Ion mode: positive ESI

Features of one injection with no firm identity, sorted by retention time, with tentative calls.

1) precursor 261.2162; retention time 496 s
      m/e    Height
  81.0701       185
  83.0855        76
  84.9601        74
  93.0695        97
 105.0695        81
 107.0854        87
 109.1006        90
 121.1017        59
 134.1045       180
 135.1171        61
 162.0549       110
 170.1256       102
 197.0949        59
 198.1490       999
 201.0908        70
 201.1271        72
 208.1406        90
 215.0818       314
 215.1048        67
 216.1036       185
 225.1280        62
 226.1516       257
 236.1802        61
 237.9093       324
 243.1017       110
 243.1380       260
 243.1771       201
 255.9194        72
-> Ion formula C13H29N2O3+; adduct and structure open. A better scan would help confirm this.

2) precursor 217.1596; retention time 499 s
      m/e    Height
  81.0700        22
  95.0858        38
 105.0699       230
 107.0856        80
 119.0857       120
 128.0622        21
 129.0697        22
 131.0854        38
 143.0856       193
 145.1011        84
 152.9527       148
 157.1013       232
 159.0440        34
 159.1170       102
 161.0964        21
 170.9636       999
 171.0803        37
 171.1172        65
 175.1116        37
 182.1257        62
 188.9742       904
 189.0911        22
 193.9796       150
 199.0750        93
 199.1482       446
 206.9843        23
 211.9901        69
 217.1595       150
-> Ion formula probably C15H21O+. Some main peaks are unassigned, so the spectrum may be mixed.

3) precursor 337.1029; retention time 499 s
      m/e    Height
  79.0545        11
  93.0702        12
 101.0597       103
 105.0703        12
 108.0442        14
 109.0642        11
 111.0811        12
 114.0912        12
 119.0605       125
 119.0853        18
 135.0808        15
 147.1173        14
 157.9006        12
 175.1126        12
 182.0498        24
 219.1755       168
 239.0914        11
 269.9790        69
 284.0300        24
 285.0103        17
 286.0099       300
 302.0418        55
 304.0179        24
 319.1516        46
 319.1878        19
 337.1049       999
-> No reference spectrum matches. No confident formula. Small ions: 119.0853 C9H11+, 119.0605 C7H7N2+.

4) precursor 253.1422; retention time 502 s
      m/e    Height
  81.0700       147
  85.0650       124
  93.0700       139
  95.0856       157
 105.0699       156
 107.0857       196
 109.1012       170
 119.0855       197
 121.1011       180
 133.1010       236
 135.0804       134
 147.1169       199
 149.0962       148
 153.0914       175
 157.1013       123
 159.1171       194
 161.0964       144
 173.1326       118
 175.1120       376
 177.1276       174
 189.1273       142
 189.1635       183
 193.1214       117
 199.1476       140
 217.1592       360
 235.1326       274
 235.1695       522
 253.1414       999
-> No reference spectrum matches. No confident formula. Neutral losses: H2O to 235.1326, CH2O2 + H2O to 189.1273, C5H8O4 to 121.1011, C6H10O4 to 107.0857. Small ions: 173.1326 C13H17+, 159.1171 C12H15+, 147.1169 C11H15+, 133.1010 C10H13+, 121.1011 C9H13+, 119.0855 C9H11+, 109.1012 C8H13+, 107.0857 C8H11+, 105.0699 C8H9+, 95.0856 C7H11+, 93.0700 C7H9+, 85.0650 C5H9O+, 81.0700 C6H9+.

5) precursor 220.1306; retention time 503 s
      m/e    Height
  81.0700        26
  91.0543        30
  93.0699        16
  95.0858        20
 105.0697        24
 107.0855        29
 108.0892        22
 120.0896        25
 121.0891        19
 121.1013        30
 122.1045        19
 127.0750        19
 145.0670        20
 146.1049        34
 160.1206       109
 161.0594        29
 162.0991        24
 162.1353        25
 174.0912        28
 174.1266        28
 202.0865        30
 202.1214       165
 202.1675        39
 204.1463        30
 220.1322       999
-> Ion formula probably C11H19NNaO2+. Another ion of the same compound would help confirm this.

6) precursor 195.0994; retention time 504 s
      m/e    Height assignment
  79.0544       166   C6H7+
  81.0700       383   C6H9+
  85.0649       166  C5H9O+
  89.0598       999 C4H9O2+
  91.0543       223   C7H7+
  93.0700       567   C7H9+
  95.0856       356  C7H11+
  97.0647       201  C6H9O+
 107.0855       744  C8H11+
 109.1010       212  C8H13+
 111.0804       229 C7H11O+
 119.0857       403  C9H11+
 121.0650       137  C8H9O+
 121.1013       350  C9H13+
 131.0855       155
 133.0859       324 C6H13O3+
 133.1009       249
 135.0441       278
 135.0805       258 C9H11O+
 135.1168       881
 136.0473       765
 137.0962       401 C9H13O+
 149.0963       375
 149.1324       369
 159.1175       336
 177.0913       210
 177.1275       691
 195.0998       922 C9H16NaO3+ (precursor)
-> Ion formula probably C9H16NaO3+. (p = 0.65)

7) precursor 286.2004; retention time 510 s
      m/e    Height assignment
  81.0701       106   C6H9+
  93.0699       199   C7H9+
  95.0854        94  C7H11+
 105.0699       132   C8H9+
 107.0857       249  C8H11+
 119.0855       124  C9H11+
 121.1012       164  C9H13+
 125.0958        88 C8H13O+
 131.0858        94 C10H11+
 133.1012       175 C10H13+
 135.1168       410 C10H15+
 138.0551        95
 145.1012       838 C11H13+
 147.1169       156 C11H15+
 156.0118        94
 157.0147       118
 163.1119       999
 175.1120        88 C12H15O+
 179.1065       161
 181.1224       261 C11H17O2+
 185.2096       149
 187.1483       259 C14H19+
 191.1064       120 C12H15O2+
 205.1588       353 C14H21O+
 233.1536       378 C15H21O2+
 241.2348       109
 251.1643       290 C15H23O3+
 269.1746        86 C15H25O4+
-> C15H28NO4+; most likely C15H24O4 as [M+NH4]+. No structure assigned. (p = 0.98).
Ranked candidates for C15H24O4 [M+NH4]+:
- Deoxydihydro-artemisinin, CC1CCC2C(C)C(O)OC3OC4(C)CCC1C32O4: 7%
- CC1CCC2C(C)(C)OC3OC4(C)CCC1C32OO4: 3%
- CC1COC2OC3(C)OC24C1CCC(C)C4CC3O: 3%
- something else: 87%

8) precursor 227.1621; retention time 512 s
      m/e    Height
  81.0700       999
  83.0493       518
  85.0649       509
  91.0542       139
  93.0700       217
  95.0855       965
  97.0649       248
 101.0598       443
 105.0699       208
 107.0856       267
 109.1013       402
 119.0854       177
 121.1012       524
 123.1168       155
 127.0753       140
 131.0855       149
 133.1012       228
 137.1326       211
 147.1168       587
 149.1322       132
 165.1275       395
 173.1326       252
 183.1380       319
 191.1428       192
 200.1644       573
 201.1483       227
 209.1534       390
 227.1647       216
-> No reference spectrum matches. No confident formula. Small ions: 149.1322 C11H17+.

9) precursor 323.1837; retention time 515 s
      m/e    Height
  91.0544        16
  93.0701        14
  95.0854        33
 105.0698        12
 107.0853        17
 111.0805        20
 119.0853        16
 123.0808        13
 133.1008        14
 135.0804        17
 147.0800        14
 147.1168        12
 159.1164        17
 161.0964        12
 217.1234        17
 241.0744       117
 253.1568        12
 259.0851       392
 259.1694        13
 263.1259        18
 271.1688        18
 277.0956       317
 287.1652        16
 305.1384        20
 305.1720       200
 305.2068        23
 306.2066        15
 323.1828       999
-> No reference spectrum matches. No confident formula. Neutral losses: H2O to 305.1720. Small ions: 95.0854 C7H11+.

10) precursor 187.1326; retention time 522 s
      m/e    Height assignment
  81.0700       632   C6H9+
  83.0856       260  C6H11+
  88.0214        56
  90.9478       100
  93.0699       205   C7H9+
  95.0855       186  C7H11+
  97.1010        57  C7H13+
  97.9914        53
 105.0699        71   C8H9+
 105.9347        97
 107.0854       106  C8H11+
 109.1012       120  C8H13+
 111.0806        74 C7H11O+
 116.9515        55
 118.9673       108
 119.9752       122
 123.0805        77 C8H11O+
 123.1168       999  C9H15+
 123.9453       128
 128.9507       114
 133.1011       344 C10H13+
 135.1169        50
 137.1324       173
 146.9615        99
 151.1119       105 C10H15O+
 163.9402       197
 181.9509       116
 187.1323       186 C10H19O3+ (precursor)
-> C10H19O3+; most likely C10H18O3 as [M+H]+. No structure assigned. (p = 0.84)

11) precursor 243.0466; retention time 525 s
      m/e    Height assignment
  81.0700        59   C6H9+
  83.0856        31
  93.0699        36
  95.0492        41  C6H7O+
  95.0856        64
  97.0648        25
  97.1012        40
 107.0855        43
 109.0647        26
 109.1012        51
 111.0804        24
 119.0855        43
 121.1012        32
 123.0802        27
 123.1166        28
 133.1012        41
 135.1166        24
 147.1168        50
 161.1321        31
 171.1167        33
 189.1270        26
 189.1638        65
 207.1386        79
 207.1736        38
 211.0211       576 C7H8NaO6+
 225.1486        85
 226.0448       730
 243.0472       999 C8H12NaO7+ (precursor)
-> Ion formula probably C8H12NaO7+. This spectrum alone may not be enough to confirm it. (p = 0.74)

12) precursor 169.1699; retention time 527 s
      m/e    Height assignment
  79.0544        11
  81.0700       140   C6H9+
  86.0965       956 C5H12N+
  93.0700        13
  95.0855        21
 105.0699        10
 107.0855        14
 109.1012        45  C8H13+
 113.1073        83 C6H13N2+
 123.0808        12
 123.1168       266  C9H15+
 133.1011        19
 151.1118        22
 169.1699       999 C10H21N2+ (precursor)
-> C10H21N2+; most likely C10H20N2 as [M+H]+. No structure assigned. (p = 0.82)

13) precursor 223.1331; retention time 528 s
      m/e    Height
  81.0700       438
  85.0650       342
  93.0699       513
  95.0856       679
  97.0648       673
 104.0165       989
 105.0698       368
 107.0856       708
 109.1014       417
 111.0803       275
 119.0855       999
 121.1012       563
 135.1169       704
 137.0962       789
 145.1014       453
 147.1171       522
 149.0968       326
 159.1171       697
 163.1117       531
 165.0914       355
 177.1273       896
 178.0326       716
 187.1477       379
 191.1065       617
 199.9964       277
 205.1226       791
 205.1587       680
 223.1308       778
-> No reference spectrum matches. No confident formula. Neutral losses: H2O to 205.1226, CH4O to 191.1065, CH2O2 to 177.1273, CH2O2 + H2O to 159.1171. Small ions: 159.1171 C12H15+, 149.0968 C10H13O+, 147.1171 C11H15+, 145.1014 C11H13+, 135.1169 C10H15+, 121.1012 C9H13+, 119.0855 C9H11+, 109.1014 C8H13+, 107.0856 C8H11+, 105.0698 C8H9+, 95.0856 C7H11+, 93.0699 C7H9+, 85.0650 C5H9O+, 81.0700 C6H9+.

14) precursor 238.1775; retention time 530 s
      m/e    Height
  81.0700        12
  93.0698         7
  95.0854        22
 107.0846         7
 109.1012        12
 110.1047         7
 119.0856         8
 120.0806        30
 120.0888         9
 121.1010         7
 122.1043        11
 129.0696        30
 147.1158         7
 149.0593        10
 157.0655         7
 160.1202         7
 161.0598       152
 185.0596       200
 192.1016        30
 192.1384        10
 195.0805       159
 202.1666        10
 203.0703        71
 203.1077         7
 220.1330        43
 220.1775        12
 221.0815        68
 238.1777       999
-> Ion formula C12H25NNaO2+; adduct and structure open. Another ion of the same compound would help confirm this.

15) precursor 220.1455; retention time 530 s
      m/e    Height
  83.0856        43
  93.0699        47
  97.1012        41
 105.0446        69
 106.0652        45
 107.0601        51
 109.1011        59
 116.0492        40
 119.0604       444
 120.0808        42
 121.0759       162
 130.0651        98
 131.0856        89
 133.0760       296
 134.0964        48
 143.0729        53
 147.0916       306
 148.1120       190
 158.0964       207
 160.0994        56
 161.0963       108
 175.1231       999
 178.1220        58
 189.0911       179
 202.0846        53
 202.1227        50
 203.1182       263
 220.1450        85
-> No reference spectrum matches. Tentative formulas, best first: C12H18N3O+ (score 0.65, explains 89%). The first would be C12H17N3O as [M+H]+. If C12H18N3O+: fragments: 203.1182 C12H15N2O+, 178.1220 C11H16NO+, 175.1231 C11H15N2+, 161.0963 C11H13O+, 158.0964 C11H12N+, 148.1120 C10H14N+, 147.0916 C9H11N2+, 134.0964 C9H12N+, 133.0760 C8H9N2+, 131.0856 C10H11+, 130.0651 C9H8N+, 121.0759 C7H9N2+, 120.0808 C8H10N+, 119.0604 C7H7N2+, 116.0492 C8H6N+, 109.1011 C8H13+, 107.0601 C6H7N2+, 106.0652 C7H8N+, 105.0446 C6H5N2+, 97.1012 C7H13+, 93.0699 C7H9+, 83.0856 C6H11+. Neutral losses: NH3 to 203.1182, CH3NO to 175.1231.
